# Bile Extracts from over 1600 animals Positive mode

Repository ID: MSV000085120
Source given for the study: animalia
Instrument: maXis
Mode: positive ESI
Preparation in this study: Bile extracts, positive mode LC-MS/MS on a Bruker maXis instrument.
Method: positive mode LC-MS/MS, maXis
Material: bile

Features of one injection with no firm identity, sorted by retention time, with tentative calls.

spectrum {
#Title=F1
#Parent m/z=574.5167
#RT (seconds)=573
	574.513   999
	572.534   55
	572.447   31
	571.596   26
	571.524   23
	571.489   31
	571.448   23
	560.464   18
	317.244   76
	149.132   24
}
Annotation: Ion formula C35H69NNaO3+; adduct and structure open. Another ion of the same compound would help confirm this.

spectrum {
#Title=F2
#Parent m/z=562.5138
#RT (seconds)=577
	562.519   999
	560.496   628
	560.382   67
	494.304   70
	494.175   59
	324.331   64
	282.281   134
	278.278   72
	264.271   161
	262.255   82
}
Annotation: Best ion formula, uncertain: C36H68NO3+. This scan alone may not settle the call.

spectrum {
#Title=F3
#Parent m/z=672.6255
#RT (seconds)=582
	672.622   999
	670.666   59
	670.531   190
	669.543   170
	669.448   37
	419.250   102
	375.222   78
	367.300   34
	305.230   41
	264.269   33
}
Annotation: Ion formula C42H83NNaO3+; adduct and structure open. Another ion of the same compound would help confirm this.

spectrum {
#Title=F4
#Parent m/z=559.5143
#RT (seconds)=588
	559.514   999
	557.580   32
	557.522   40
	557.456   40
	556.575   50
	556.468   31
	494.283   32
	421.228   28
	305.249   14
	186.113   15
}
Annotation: Likely inorganic or metal-containing ion. This scan alone may not settle the call. Estimated probability 0.66.

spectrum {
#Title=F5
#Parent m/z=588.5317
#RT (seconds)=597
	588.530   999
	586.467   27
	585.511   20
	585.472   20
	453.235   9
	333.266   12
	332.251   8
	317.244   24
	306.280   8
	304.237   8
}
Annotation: Ion formula C36H71NNaO3+; adduct and structure open. Another ion of the same compound would help confirm this.

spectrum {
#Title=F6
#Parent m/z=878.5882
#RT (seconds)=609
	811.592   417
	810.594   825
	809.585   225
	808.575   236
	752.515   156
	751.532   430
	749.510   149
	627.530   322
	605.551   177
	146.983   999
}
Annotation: Best ion formula, uncertain: C47H86NNaO10P+. Another ion of the same compound would help confirm this. Estimated probability 0.74.
Peak formulas, by exact mass: 146.983 C4H4O4P+

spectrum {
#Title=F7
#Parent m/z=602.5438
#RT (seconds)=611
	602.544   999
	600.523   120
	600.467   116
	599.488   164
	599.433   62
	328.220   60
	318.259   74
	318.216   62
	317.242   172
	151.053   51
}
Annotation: Best ion formula, uncertain: C37H73NNaO3+. Another ion of the same compound would help confirm this.

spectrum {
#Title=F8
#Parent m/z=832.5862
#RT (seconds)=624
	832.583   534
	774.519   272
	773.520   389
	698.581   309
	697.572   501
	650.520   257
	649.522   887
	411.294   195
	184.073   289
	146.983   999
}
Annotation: A weak lead: PC O-38:5;O, C46H84NO8P, [M+Na]+. This scan alone may not settle the call. Estimated probability 0.66.

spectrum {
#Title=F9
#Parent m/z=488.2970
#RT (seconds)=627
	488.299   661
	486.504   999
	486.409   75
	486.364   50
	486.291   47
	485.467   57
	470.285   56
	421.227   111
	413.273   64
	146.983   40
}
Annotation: Best ion formula, uncertain: C26H43NNaO6+. Some main peaks are unassigned, so the spectrum may be mixed.

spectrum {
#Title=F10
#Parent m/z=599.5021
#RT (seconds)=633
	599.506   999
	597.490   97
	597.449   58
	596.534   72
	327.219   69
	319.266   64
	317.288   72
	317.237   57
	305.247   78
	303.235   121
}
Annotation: Best ion formula, uncertain: C37H68NaO4+. This scan alone may not settle the call.

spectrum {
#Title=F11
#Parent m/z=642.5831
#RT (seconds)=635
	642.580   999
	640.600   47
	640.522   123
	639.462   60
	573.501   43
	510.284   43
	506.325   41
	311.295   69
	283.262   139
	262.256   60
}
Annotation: Best ion formula, uncertain: C42H76NO3+. This scan alone may not settle the call.

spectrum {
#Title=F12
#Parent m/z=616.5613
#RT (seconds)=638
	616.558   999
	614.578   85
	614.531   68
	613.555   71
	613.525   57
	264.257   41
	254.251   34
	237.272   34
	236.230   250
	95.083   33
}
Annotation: Best ion formula, uncertain: C40H74NO3+. This scan alone may not settle the call.

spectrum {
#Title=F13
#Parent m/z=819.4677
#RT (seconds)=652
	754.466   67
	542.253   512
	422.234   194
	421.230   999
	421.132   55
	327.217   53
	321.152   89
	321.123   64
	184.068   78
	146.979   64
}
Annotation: Best ion formula, uncertain: C36H78NaO14P2+. This scan alone may not settle the call. Estimated probability 0.88.

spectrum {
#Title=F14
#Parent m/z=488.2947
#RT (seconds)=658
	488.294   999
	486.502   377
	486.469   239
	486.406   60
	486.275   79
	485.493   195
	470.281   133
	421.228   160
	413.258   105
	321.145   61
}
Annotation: Best ion formula, uncertain: C26H43NNaO6+. This scan alone may not settle the call.

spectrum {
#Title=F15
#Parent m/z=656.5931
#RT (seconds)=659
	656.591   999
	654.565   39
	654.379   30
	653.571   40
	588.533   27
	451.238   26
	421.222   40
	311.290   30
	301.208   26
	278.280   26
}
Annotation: Ion formula C41H79NNaO3+; adduct and structure open. Another ion of the same compound would help confirm this.

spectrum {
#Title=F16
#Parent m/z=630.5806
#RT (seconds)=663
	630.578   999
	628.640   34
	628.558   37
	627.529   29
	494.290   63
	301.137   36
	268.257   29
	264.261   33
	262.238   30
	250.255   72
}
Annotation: Best ion formula, uncertain: C41H76NO3+. This scan alone may not settle the call.

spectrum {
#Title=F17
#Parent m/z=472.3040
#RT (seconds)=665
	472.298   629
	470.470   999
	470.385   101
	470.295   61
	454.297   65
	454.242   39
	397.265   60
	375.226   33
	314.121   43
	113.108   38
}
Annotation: Best ion formula, uncertain: C26H43NNaO5+. This scan alone may not settle the call.

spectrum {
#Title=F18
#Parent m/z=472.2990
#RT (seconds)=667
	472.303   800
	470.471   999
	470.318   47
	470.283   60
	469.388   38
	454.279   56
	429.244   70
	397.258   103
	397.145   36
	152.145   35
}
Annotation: Best ion formula, uncertain: C26H43NNaO5+. This scan alone may not settle the call.

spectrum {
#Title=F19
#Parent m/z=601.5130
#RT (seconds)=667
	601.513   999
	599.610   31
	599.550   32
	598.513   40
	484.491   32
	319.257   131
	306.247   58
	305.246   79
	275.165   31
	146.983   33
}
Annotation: Ranked ion formulas (unconfirmed): C34H69N2O6+, score 0.15.

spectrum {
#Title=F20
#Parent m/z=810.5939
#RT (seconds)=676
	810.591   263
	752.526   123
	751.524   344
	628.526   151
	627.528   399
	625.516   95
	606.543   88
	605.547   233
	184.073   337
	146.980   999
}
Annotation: Best ion formula, uncertain: C46H85NO8P+. This scan alone may not settle the call. Estimated probability 0.89.
Peak formulas, by exact mass: 184.073 C5H15NO4P+; 751.524 C43H76O8P+ (loss of C3H9N); 810.591 C46H85NO8P+ precursor

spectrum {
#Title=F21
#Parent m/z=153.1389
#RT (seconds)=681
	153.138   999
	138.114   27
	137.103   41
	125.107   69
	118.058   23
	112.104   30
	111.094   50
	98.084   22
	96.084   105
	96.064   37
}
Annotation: Ion formula C9H17N2+; adduct and structure open. This scan alone may not settle the call.

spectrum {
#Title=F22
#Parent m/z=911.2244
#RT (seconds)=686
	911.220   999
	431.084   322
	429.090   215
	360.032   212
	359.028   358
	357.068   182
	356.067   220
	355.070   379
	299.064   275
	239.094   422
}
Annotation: Likely siloxane background ion. This scan alone may not settle the call. Estimated probability 0.79.

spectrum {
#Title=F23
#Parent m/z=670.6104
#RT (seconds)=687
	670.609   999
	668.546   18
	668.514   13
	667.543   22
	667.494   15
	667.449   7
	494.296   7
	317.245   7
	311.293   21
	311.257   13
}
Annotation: Best ion formula, uncertain: C42H81NNaO3+. Another ion of the same compound would help confirm this.

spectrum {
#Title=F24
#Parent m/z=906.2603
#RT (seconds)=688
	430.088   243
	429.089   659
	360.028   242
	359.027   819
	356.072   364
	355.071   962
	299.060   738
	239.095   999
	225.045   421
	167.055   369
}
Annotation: Likely siloxane background ion. Estimated probability 0.95.

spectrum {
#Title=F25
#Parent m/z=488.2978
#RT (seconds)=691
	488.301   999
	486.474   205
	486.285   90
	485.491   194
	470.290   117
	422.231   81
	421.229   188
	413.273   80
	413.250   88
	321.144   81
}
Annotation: Best ion formula, uncertain: C26H43NNaO6+. This scan alone may not settle the call.

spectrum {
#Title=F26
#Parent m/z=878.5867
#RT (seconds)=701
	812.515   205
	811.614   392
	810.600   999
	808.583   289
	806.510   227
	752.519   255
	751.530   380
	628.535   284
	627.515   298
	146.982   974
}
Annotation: Best ion formula, uncertain: C47H86NNaO10P+. Another ion of the same compound would help confirm this. Estimated probability 0.61.

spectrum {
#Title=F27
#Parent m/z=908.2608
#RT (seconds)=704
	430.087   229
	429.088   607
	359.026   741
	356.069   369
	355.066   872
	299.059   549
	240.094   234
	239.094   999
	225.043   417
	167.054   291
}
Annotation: Likely siloxane background ion. Estimated probability 0.95.

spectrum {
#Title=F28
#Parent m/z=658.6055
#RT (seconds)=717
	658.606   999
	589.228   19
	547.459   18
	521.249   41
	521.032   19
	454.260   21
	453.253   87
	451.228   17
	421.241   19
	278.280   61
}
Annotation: Best ion formula, uncertain: C41H81NNaO3+. Another ion of the same compound would help confirm this.

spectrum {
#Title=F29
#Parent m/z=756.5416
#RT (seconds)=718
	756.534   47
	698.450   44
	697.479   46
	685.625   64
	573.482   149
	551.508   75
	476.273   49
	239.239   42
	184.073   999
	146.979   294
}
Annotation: Ion C42H79NO8P+, likely [M+H]+ of C42H78NO8P; structure open. Estimated probability 0.81.
Peak formulas, by exact mass: 184.073 C5H15NO4P+; 239.239 C16H31O+; 476.273 C23H43NO7P+; 551.508 C35H67O4+; 697.479 C39H70O8P+ (loss of C3H9N)

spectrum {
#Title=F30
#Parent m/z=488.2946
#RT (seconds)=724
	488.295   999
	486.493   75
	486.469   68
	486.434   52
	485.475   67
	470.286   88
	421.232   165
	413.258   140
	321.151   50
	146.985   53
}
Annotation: Best ion formula, uncertain: C26H43NNaO6+. This scan alone may not settle the call.

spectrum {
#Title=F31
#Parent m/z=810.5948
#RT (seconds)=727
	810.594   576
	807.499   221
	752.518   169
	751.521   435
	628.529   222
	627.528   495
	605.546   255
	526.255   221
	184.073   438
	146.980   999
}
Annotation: Ion formula C46H85NO8P+; adduct and structure open. Estimated probability 0.96.
Peak formulas, by exact mass: 184.073 C5H15NO4P+; 751.521 C43H76O8P+ (loss of C3H9N); 752.518 C42H75NO8P+ (loss of C4H10); 810.594 C46H85NO8P+ precursor

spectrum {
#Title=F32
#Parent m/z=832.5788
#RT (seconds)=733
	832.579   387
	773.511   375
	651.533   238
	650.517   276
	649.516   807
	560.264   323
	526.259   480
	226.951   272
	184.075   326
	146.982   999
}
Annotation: Best ion formula, uncertain: C48H83NO8P+. Estimated probability 0.76.
Peak formulas, by exact mass: 526.259 C26H41NO8P+; 773.511 C45H74O8P+ (loss of C3H9N); 832.579 C48H83NO8P+ precursor

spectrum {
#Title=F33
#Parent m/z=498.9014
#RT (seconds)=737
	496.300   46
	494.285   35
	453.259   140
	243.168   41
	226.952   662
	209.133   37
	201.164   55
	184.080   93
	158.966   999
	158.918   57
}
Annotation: Likely inorganic or metal-containing ion. This scan alone may not settle the call. Estimated probability 0.72.

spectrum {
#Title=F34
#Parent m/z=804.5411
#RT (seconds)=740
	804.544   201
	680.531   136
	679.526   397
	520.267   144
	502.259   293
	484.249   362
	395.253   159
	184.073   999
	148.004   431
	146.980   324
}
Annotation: Best ion formula, uncertain: C46H79NO8P+. This scan alone may not settle the call. Estimated probability 0.63.
Peak formulas, by exact mass: 484.249 C24H39NO7P+; 502.259 C24H41NO8P+

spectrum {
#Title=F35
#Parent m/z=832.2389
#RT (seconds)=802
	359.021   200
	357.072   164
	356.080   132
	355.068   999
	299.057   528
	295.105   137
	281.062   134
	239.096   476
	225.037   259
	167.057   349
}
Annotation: Likely siloxane background ion. This scan alone may not settle the call. Estimated probability 0.77.
